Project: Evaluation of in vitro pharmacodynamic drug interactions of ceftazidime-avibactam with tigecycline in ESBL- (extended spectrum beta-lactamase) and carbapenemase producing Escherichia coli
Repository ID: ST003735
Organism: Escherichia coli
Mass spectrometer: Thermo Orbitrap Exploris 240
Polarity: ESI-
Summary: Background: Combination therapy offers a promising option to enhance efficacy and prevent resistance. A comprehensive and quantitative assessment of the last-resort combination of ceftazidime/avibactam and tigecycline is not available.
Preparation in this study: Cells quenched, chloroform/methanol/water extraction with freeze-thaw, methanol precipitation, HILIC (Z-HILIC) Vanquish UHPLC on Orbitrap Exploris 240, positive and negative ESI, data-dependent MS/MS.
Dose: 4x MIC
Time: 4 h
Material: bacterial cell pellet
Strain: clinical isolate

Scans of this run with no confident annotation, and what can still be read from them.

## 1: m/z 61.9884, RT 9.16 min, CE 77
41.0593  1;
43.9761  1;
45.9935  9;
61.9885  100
The ion is NO3-. Possibly formed in the source.

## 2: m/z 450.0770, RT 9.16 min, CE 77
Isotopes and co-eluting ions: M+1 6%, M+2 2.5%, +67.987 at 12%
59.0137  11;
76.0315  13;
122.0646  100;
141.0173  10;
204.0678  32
Candidate ion formulas, none certain: C25H15F3NO2S- 0.21. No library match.

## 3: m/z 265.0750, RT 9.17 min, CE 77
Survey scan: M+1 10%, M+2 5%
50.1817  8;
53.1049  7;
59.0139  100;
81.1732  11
Likely formula C10H18O6S ([M-H]-, ion C10H17O6S-). A better scan would help confirm this. Estimated probability 0.74.
Fragment ions: 59.0139 C2H3O2-

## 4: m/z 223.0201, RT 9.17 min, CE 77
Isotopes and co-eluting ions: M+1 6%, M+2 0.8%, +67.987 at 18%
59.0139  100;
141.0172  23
Probably not a sample metabolite as such: salt cluster ion, C6H9O6Na2-. Estimated probability 0.97.

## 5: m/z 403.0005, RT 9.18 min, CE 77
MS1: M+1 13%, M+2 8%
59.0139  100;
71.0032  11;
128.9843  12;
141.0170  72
Probably not a sample metabolite as such: salt cluster ion, C8H15O12PNa3-. A better scan would help confirm this. Estimated probability 0.92.

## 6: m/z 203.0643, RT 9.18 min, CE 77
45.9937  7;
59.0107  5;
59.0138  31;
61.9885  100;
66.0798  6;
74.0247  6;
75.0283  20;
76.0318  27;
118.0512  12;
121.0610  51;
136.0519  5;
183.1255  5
No formula scored well. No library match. The spectrum may be mixed.

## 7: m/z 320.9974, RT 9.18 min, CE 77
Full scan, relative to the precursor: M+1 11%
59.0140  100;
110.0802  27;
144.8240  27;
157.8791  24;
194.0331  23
Probably not a sample metabolite as such: salt cluster ion, C8H12O8Na2K-. A better scan would help confirm this. Estimated probability 0.95.

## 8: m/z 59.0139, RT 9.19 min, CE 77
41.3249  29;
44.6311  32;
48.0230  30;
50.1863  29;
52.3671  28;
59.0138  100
The ion is C2H3O2-. A better scan would help confirm this. Some main peaks are unassigned, so the spectrum may be mixed.

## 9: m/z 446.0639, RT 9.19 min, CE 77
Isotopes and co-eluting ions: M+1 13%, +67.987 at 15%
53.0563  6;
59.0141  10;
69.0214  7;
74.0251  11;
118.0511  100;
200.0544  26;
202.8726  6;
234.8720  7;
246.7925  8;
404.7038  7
No formula scored well. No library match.

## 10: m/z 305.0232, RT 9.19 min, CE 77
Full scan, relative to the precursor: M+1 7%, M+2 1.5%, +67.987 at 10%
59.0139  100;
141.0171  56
Probably not a sample metabolite as such: salt cluster ion, C8H12O8Na3-. Estimated probability 0.97.

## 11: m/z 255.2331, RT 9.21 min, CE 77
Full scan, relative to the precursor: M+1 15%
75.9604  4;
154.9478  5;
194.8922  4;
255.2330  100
The ion is C16H31O2-.

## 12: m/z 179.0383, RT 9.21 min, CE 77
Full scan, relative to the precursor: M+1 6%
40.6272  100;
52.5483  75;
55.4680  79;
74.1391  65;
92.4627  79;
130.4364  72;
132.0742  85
Best ion formula, uncertain: C6H11O4S-. A better scan would help confirm this. Some main peaks are unassigned, so the spectrum may be mixed.

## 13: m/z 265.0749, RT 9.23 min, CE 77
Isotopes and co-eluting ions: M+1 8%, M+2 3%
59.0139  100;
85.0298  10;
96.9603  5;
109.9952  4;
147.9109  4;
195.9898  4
Best ion formula, uncertain: C10H17O6S-. A better scan would help confirm this. Estimated probability 0.89.
Fragment ions: 96.9603 HO4S-; 85.0298 C4H5O2-; 59.0139 C2H3O2-

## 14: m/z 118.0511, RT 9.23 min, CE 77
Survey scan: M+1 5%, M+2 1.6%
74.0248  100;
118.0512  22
Likely formula C4H9NO3 ([M-H]-, ion C4H8NO3-). A better scan would help confirm this. Estimated probability 0.91.
Ranked candidates for C4H9NO3 [M-H]-: 0.32 threonine, CC(O)C(N)C(=O)O; 0.05 O-methylserine, COCC(N)C(=O)O; 0.63 none of these
Fragment ions: 118.0512 C4H8NO3- (precursor); 74.0248 C2H4NO2- loss of C2H4O

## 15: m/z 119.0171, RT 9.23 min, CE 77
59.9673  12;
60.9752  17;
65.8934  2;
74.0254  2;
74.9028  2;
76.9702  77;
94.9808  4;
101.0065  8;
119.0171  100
Best ion formula, uncertain: C4H7O2S-. Likely class: Sulfonyls. Estimated probability 0.51.
Fragment ions: 119.0171 C4H7O2S- (precursor); 101.0065 C4H5OS- loss of H2O; 76.9702 CHO2S- loss of C3H6; 60.9752 CHOS- loss of C3H6O
